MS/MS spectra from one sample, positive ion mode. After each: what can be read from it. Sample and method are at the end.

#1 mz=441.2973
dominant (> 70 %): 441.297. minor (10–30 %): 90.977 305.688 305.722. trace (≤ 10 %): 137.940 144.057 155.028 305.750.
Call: Ion formula probably C26H42NaO4+. A better scan would help confirm this. RT 302 s.

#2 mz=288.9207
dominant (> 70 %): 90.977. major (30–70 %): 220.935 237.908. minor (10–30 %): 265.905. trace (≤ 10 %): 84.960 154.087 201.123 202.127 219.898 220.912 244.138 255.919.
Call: Likely inorganic or metal-containing ion. Estimated probability 0.80. RT 309 s.

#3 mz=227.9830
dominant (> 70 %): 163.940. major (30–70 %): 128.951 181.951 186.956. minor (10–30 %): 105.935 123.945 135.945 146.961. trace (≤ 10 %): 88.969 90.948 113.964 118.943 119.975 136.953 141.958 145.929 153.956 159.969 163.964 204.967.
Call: Likely inorganic or metal-containing ion. Estimated probability 0.80. RT 316 s.

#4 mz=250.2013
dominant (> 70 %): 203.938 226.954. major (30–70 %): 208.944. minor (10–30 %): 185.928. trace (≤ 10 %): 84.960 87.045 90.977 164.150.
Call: Likely inorganic or metal-containing ion. Estimated probability 0.80. RT 316 s.

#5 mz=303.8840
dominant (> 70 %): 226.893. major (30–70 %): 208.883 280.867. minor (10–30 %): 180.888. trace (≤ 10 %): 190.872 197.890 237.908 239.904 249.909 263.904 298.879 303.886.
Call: Likely inorganic or metal-containing ion. Estimated probability 0.80. RT 318 s.

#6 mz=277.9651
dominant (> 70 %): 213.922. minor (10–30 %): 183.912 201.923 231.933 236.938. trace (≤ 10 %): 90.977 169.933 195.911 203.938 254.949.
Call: Likely inorganic or metal-containing ion. Estimated probability 0.80. RT 320 s.

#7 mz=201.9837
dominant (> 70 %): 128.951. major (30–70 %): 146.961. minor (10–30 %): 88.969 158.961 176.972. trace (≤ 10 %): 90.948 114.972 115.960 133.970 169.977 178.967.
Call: Likely inorganic or metal-containing ion. Estimated probability 0.80. RT 322 s.

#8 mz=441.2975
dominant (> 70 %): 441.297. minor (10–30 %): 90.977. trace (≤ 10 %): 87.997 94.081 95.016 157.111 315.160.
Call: Ion formula probably C26H42NaO4+. A better scan would help confirm this. RT 322 s.

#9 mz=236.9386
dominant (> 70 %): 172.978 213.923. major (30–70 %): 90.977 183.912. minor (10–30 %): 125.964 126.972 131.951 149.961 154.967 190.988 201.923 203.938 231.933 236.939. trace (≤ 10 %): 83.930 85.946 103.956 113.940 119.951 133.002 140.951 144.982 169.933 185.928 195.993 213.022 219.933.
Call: Likely inorganic or metal-containing ion. Estimated probability 0.80. RT 326 s.

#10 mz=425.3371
dominant (> 70 %): 354.279 [C24H36NO+ (H9NO3 lost)]. major (30–70 %): 337.252 372.289 [C24H38NO2+ (2 H2O + NH3 lost)]. minor (10–30 %): 209.132 [C16H17+] 227.143 [C16H19O+ (C8H26N2O3 lost)] 319.242 408.311 [C24H42NO4+ (NH3 lost)]. trace (≤ 10 %): 90.977 100.076 [C5H10NO+] 159.117 199.148 [C15H19+] 211.148 [C16H19+] 213.163 [C16H21+] 225.163 227.179 [C17H23+ (C7H22N2O4 lost)] 229.159 241.195 295.240 305.674 305.712 390.301 [C24H40NO3+ (H2O + NH3 lost)].
Call: [M+NH4]+ of C24H41NO4; best candidate, uncertain: CC(CCC(N)=O)C1CCC2C3C(O)CC4CC(O)CCC4(C)C3CC(O)C12C. Estimated probability 0.57. RT 327 s.
Candidates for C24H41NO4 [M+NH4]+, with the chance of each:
  CC(CCC(N)=O)C1CCC2C3C(O)CC4CC(O)CCC4(C)C3CC(O)C12C 0.57
  other 0.43

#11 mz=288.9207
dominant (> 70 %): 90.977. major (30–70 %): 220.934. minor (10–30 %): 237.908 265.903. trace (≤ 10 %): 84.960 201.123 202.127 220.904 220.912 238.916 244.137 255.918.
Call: Likely inorganic or metal-containing ion. Estimated probability 0.80. RT 330 s.

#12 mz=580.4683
dominant (> 70 %): 145.133 [C7H17N2O+] 481.379 [C31H49N2O2+ (C2H13NO3 lost)]. major (30–70 %): 499.389 [C31H51N2O3+ (C2H11NO2 lost)] 535.411 [C31H55N2O5+ (C2H7N lost)]. minor (10–30 %): 86.097 [C5H12N+] 128.107 [C7H14NO+] 227.177 319.242 [C24H31+] 337.252 517.399 [C31H53N2O4+ (C2H9NO lost)]. trace (≤ 10 %): 209.132 [C16H17+] 213.164 227.143 305.678 305.707.
Call: C33H62N3O5+; most likely C33H58N2O5 as [M+NH4]+. No structure assigned. Likely class: Steroids and steroid derivatives. Estimated probability 0.89. RT 338 s.
Candidates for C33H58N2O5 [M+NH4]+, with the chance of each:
  CCCC(=O)NCCCCCNC(=O)CCC(C)C1CCC2C3C(O)CC4CC(O)CCC4(C)C3CC(O)C12C (in silico) 0.15
  other 0.85

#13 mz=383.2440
dominant (> 70 %): 143.118 [C7H15N2O+]. major (30–70 %): 91.055 [C7H7+ benzyl/tropylium] 276.170 [C15H22N3O2+ (piece *C(=O)NCCCCCCNC(=O)NCc1ccccc1)]. minor (10–30 %): 108.081 [C7H10N+ (piece *NCc1ccccc1)] 250.191 [C14H24N3O+ (piece *NCCCCCCNC(=O)NCc1ccccc1)]. trace (≤ 10 %): 100.112 117.139 126.091 [C7H12NO+] 383.243 [C22H31N4O2+ precursor].
Call: Likely 1-benzyl-3-[6-(benzylcarbamoylamino)hexyl]urea, O=C(NCCCCCCNC(=O)NCc1ccccc1)NCc1ccccc1 (C22H30N4O2, [M+H]+). Likely class: Benzene and substituted derivatives. Estimated probability 0.74. RT 340 s.
Candidates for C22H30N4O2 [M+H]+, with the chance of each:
  1-benzyl-3-[6-(benzylcarbamoylamino)hexyl]urea, O=C(NCCCCCCNC(=O)NCc1ccccc1)NCc1ccccc1 0.74
  other 0.26

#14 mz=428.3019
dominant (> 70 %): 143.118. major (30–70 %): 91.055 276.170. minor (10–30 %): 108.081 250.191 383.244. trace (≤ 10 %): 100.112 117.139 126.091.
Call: Mass differences fit C2H7N to 383.244. Ranked ion formulas (unconfirmed): C24H38N5O2+ 0.74. Top candidate: [M+H]+ of C24H37N5O2. Assuming C24H38N5O2+: assigned ions: 383.244 C22H31N4O2+, 276.170 C15H22N3O2+, 250.191 C14H24N3O+, 143.118 C7H15N2O+, 108.081 C7H10N+, 91.055 C7H7+. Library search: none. RT 341 s.

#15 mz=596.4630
dominant (> 70 %): 497.374 [C31H49N2O3+ (C2H13NO3 lost)]. major (30–70 %): 161.128 [C7H17N2O2+] 515.384 [C31H51N2O4+ (C2H11NO2 lost)] 551.406 [C31H55N2O6+ (C2H7N lost)]. minor (10–30 %): 84.081 [C5H10N+] 337.252 455.363 533.396 [C31H53N2O5+ (C2H9NO lost)]. trace (≤ 10 %): 102.092 [C5H12NO+] 119.118 144.102 199.147 209.132 [C16H17+] 213.164 [C16H21+] 227.143 227.179 243.170 [C12H23N2O3+] 319.242 [C24H31+].
Call: C33H62N3O6+; most likely C33H58N2O6 as [M+NH4]+. No structure assigned. Likely class: Steroids and steroid derivatives. Estimated probability 0.83. RT 341 s.

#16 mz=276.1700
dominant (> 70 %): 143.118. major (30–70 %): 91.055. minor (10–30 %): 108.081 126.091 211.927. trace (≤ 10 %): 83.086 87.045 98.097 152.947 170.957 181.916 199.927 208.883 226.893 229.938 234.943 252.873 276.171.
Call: Small ions: 143.118 C7H15N2O+, 126.091 C7H12NO+, 108.081 C7H10N+, 98.097 C6H12N+, 91.055 C7H7+, 83.086 C6H11+. Possible markers: 91.055 (benzyl or tropylium). Ranked ion formulas (unconfirmed): C15H22N3O2+ 0.13. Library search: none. RT 342 s.

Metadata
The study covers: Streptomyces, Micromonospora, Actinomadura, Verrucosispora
MS platform: Q Exactive
Medium: medium A1
Material: bacterial culture crude extract
Extract: ethyl acetate
Strain: PTE-076
Time: 7 days
Method: Q Exactive, C18, positive mode
Study: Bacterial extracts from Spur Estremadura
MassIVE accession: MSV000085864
